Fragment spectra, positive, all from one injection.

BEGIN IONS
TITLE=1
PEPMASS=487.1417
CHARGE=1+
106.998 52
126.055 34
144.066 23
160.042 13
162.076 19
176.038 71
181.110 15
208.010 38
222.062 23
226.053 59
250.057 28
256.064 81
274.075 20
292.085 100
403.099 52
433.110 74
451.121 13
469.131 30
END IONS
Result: Neutral losses: H2O to 469.131, 2 H2O to 451.121, 3 H2O to 433.110. Low-mass fragments fit 162.076 C6H12NO4+, 144.066 C6H10NO3+, 126.055 C6H8NO2+. tR 0.8 min.

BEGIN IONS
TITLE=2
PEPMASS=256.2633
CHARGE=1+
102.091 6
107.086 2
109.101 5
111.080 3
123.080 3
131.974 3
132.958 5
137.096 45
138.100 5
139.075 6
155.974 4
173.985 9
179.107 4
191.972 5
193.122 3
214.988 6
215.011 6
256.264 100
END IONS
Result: Ion formula probably C16H34NO+. This spectrum alone may not be enough to confirm it. tR 8.1 min.

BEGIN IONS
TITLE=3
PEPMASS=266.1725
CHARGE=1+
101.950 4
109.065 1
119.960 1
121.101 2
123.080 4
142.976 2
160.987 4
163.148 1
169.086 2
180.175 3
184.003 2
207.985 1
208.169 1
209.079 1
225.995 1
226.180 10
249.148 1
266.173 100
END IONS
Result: Unknown. tR 4.8 min.

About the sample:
Species: Mus musculus
Instrument: Q Exactive
Preparation in this study: Culture extracted with methanol-water (1:1), fractionated by C18 reversed-phase chromatography; fractions analysed on Q Exactive, ESI positive, C18 column, sulfadimethoxine internal standard.
Material: primary neuronal culture
Extract: methanol-water (1:1), C18 fractions
Method: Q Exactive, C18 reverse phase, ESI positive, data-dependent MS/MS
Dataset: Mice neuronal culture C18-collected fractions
Keywords: Mice neuronal cultures
